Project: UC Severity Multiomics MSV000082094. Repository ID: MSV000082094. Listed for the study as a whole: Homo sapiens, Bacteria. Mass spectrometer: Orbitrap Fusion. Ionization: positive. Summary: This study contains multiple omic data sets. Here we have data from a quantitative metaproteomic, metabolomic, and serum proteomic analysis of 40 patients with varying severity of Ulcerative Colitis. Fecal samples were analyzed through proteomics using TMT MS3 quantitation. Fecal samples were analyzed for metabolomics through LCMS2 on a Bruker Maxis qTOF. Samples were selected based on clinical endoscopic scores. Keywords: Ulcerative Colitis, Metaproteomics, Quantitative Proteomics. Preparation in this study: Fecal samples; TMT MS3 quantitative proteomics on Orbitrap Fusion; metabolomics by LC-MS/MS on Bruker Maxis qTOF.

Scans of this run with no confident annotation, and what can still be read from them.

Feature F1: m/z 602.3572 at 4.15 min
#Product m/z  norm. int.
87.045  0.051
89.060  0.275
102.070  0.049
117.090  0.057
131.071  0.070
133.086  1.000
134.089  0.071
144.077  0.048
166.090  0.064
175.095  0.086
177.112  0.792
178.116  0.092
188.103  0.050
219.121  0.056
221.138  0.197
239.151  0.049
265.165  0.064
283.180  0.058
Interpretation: Low-mass fragments fit 89.060 C4H9O2+, 87.045 C4H7O2+. Formula: undetermined. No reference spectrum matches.

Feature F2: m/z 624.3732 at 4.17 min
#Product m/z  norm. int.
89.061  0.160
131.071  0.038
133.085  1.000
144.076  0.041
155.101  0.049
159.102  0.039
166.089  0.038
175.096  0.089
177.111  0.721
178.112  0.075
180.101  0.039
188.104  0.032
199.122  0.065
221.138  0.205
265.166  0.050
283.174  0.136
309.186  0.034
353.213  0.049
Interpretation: Low-mass fragments fit 89.061 C4H9O2+. Formula: undetermined. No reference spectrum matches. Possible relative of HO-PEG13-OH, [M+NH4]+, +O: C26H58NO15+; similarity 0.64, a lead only.

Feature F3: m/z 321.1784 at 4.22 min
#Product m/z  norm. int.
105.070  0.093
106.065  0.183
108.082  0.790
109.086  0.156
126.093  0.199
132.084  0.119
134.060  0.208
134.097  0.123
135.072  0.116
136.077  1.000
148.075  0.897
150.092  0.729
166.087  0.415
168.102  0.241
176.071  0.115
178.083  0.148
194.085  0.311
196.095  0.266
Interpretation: Ion C17H25N2O4+, likely [M+H]+ of C17H24N2O4; structure open. This scan alone may not settle the call.
Peaks: 105.070 C8H9+; 106.065 C7H8N+; 108.082 C7H10N+; 134.060 C8H8NO+; 134.097 C9H12N+; 136.077 C8H10NO+; 148.075 C9H10NO+; 166.087 C9H12NO2+; 168.102 C9H14NO2+; 176.071 C10H10NO2+; 196.095 C10H14NO3+

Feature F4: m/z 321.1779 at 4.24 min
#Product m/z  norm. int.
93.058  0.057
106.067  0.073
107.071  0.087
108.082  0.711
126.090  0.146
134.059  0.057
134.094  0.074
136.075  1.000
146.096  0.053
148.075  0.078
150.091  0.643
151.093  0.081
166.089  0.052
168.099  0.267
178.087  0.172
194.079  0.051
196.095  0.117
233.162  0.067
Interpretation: Ion C17H25N2O4+, likely [M+H]+ of C17H24N2O4; structure open.
Peaks: 107.071 C4H11O3+; 108.082 C7H10N+; 126.090 C7H12NO+; 134.059 C8H8NO+; 136.075 C8H10NO+; 146.096 C10H12N+; 148.075 C9H10NO+; 150.091 C9H12NO+; 178.087 C10H12NO2+; 194.079 C10H12NO3+; 196.095 C10H14NO3+; 233.162 C14H21N2O+ (loss of C3H4O3)

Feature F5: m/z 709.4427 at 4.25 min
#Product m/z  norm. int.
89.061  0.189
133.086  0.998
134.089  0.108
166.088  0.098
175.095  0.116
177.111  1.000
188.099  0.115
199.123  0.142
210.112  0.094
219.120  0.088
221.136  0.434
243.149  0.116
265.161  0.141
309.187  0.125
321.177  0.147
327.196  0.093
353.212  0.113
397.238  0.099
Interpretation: Low-mass fragments fit 89.061 C4H9O2+. Formula: undetermined. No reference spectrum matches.

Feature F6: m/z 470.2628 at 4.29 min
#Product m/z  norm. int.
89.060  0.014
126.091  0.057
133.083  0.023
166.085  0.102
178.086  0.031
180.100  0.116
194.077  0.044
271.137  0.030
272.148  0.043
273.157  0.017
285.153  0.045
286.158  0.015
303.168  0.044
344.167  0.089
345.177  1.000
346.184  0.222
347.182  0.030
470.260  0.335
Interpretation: Best ion formula, uncertain: C26H36N3O5+. This scan alone may not settle the call.
Peaks: 126.091 C7H12NO+; 166.085 C9H12NO2+; 180.100 C10H14NO2+; 194.077 C5H12N3O5+; 272.148 C13H22NO5+; 303.168 C17H23N2O3+; 345.177 C19H25N2O4+; 470.260 C26H36N3O5+ (precursor)

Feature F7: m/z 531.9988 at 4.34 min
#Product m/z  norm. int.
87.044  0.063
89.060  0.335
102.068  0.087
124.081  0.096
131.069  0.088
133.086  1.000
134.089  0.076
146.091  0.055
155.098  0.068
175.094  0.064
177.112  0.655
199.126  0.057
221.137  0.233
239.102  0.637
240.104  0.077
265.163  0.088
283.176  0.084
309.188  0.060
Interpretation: Low-mass fragments fit 146.091 C5H12N3O2+, 89.060 C4H9O2+, 87.044 C4H7O2+. Formula: undetermined. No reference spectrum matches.

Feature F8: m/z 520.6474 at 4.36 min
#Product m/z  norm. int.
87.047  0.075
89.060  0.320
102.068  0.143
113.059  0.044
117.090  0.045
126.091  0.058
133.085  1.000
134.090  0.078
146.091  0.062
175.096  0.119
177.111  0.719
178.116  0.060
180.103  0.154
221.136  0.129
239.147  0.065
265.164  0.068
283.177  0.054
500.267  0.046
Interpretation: Low-mass fragments fit 146.091 C5H12N3O2+, 89.060 C4H9O2+. Formula: undetermined. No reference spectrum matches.

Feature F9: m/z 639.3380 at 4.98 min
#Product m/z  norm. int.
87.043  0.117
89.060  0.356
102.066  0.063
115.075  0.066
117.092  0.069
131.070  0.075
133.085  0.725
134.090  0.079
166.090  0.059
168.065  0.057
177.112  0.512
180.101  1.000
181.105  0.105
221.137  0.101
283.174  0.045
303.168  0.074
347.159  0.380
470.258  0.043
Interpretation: Best ion formula, uncertain: C34H47N4O8+. This scan alone may not settle the call.
Peaks: 87.043 C4H7O2+; 102.066 C3H8N3O+; 115.075 C6H11O2+; 131.070 C6H11O3+; 168.065 C8H10NO3+; 180.101 C10H14NO2+; 303.168 C17H23N2O3+; 347.159 C18H23N2O5+

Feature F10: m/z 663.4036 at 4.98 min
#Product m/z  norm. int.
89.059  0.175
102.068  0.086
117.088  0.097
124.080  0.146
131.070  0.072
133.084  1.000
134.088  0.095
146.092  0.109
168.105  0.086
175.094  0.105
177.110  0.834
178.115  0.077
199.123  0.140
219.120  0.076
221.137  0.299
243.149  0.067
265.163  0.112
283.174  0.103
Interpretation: Low-mass fragments fit 89.059 C4H9O2+. Formula: undetermined. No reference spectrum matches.

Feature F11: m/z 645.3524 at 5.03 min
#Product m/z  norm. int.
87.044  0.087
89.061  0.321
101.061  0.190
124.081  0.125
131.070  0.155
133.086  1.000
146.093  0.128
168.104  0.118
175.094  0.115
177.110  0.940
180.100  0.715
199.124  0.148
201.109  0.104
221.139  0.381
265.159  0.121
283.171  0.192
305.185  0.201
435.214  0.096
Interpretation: Low-mass fragments fit 89.061 C4H9O2+, 87.044 C4H7O2+. Formula: undetermined. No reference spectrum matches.

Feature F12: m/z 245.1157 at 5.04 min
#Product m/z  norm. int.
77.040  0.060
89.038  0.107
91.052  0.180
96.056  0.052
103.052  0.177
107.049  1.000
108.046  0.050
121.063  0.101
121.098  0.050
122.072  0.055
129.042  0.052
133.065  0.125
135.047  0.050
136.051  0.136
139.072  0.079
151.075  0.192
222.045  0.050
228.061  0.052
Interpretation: Ion C15H17O3+, likely [M+H]+ of C15H16O3; structure open.
Peaks: 89.038 C7H5+; 107.049 C7H7O+; 121.063 C8H9O+; 133.065 C9H9O+; 151.075 C9H11O2+ (loss of C6H6O)

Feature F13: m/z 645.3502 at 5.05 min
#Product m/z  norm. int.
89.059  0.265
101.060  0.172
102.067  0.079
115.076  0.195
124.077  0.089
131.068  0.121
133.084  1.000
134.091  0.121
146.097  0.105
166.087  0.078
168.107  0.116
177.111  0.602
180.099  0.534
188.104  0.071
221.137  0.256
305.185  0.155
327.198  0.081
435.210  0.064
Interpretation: Low-mass fragments fit 146.097 C10H12N+, 115.076 C6H11O2+, 89.059 C4H9O2+. Formula: undetermined. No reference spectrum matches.

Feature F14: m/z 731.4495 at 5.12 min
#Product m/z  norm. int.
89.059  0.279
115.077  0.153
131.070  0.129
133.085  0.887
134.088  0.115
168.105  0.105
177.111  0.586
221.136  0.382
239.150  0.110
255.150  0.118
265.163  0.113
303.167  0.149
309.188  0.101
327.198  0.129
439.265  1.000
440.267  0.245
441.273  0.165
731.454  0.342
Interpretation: Low-mass fragments fit 89.059 C4H9O2+. Formula: undetermined. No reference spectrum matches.

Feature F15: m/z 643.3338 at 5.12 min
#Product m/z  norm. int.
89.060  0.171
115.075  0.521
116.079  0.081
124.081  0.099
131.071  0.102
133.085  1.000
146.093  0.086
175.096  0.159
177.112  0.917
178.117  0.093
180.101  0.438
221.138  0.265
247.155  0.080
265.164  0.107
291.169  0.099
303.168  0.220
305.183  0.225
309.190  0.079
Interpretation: Low-mass fragments fit 89.060 C4H9O2+. Formula: undetermined. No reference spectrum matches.

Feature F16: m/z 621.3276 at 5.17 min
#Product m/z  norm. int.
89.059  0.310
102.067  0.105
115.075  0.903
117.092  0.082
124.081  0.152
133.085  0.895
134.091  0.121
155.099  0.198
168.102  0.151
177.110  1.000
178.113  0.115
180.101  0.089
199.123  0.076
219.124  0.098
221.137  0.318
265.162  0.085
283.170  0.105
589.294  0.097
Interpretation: Best ion formula, uncertain: C34H45N4O7+. This scan alone may not settle the call.
Peaks: 102.067 C3H8N3O+; 115.075 C6H11O2+; 117.092 C6H13O2+; 168.102 C9H14NO2+; 180.101 C10H14NO2+; 199.123 C13H15N2+; 219.124 C11H15N4O+; 283.170 C19H23O2+

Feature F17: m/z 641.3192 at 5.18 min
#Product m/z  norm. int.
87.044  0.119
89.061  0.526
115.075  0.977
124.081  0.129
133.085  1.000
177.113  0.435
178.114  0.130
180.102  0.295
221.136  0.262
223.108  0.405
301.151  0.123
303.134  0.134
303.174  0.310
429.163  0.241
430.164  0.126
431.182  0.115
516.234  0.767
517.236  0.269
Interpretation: Low-mass fragments fit 89.061 C4H9O2+, 87.044 C4H7O2+. Formula: undetermined. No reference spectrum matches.

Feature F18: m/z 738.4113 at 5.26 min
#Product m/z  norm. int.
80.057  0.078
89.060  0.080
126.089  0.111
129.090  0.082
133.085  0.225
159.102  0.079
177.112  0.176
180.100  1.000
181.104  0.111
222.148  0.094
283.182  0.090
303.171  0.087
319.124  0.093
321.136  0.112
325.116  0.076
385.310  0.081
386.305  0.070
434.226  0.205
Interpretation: Low-mass fragments fit 89.060 C4H9O2+. Formula: undetermined. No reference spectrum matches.

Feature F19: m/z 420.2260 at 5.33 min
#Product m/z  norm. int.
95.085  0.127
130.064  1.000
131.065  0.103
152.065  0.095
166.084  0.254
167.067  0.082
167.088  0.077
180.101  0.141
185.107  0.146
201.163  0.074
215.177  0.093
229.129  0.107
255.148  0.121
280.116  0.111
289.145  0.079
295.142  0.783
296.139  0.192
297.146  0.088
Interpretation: Low-mass fragments fit 95.085 C7H11+. Formula: undetermined. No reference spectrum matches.

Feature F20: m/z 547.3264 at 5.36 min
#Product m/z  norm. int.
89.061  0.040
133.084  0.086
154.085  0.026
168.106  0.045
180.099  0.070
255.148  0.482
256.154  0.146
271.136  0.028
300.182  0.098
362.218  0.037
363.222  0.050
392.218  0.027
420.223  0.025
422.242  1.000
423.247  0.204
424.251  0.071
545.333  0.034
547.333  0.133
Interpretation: Ion C32H43N4O4+, likely [M+H]+ of C32H42N4O4; structure open. Class: Tetrapyrroles and derivatives.
Peaks: 255.148 C16H19N2O+; 422.242 C25H32N3O3+

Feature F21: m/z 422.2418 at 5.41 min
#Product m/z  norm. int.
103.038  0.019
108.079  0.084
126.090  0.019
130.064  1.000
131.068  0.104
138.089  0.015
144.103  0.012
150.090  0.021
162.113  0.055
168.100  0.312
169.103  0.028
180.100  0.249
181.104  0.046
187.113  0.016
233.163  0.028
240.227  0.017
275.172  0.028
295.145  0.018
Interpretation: Ion C25H32N3O3+, likely [M+H]+ of C25H31N3O3; structure open.
Peaks: 130.064 C9H8N+; 168.100 C9H14NO2+; 180.100 C10H14NO2+

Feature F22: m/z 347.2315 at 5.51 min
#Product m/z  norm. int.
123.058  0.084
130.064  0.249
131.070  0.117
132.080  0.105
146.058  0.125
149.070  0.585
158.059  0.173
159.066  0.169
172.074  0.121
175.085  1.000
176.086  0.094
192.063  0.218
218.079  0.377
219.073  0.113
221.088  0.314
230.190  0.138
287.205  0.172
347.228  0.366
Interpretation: Ion C20H31N2O3+, likely [M+H]+ of C20H30N2O3; structure open.
Peaks: 130.064 C9H8N+; 132.080 C9H10N+; 146.058 C9H8NO+; 149.070 C8H9N2O+; 158.059 C10H8NO+; 172.074 C11H10NO+; 175.085 C10H11N2O+; 192.063 C10H10NO3+; 218.079 C12H12NO3+; 219.073 C11H11N2O3+; 230.190 C16H24N+; 347.228 C20H31N2O3+ (precursor)

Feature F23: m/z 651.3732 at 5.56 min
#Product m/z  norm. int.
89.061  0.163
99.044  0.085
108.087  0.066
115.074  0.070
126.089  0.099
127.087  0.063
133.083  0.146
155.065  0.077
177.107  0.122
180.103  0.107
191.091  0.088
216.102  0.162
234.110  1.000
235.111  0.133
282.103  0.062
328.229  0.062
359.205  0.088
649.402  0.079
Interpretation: Low-mass fragments fit 127.087 C6H11N2O+. Formula: undetermined. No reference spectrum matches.

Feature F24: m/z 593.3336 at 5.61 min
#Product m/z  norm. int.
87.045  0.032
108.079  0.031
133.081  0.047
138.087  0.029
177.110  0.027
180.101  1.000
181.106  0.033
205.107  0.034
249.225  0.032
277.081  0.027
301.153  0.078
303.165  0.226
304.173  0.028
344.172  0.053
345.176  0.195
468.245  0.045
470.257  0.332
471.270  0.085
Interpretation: [M+H]+ of C33H44N4O6; best candidate, uncertain: Urobilinogen, CCC1=C(C)C(Cc2[nH]c(Cc3[nH]c(CC4NC(=O)C(C)=C4CC)c(C)c3CCC(=O)O)c(CCC(=O)O)c2C)NC1=O.
Candidates for C33H44N4O6 [M+H]+, with the chance of each: 0.53 Urobilinogen, CCC1=C(C)C(Cc2[nH]c(Cc3[nH]c(CC4NC(=O)C(C)=C4CC)c(C)c3CCC(=O)O)c(CCC(=O)O)c2C)NC1=O; 0.47 not listed
Peaks: 180.101 C10H14NO2+; 301.153 C17H21N2O3+; 303.165 C12H23N4O5+; 345.176 C14H25N4O6+; 468.245 C26H34N3O5+

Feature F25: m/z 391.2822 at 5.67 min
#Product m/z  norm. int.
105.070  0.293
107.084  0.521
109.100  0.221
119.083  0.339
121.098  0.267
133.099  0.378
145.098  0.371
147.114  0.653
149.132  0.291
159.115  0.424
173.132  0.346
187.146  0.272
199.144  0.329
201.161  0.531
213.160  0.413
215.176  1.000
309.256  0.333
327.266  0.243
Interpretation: The ion is C24H39O4+. Much of the strong signal is not assigned to this ion.
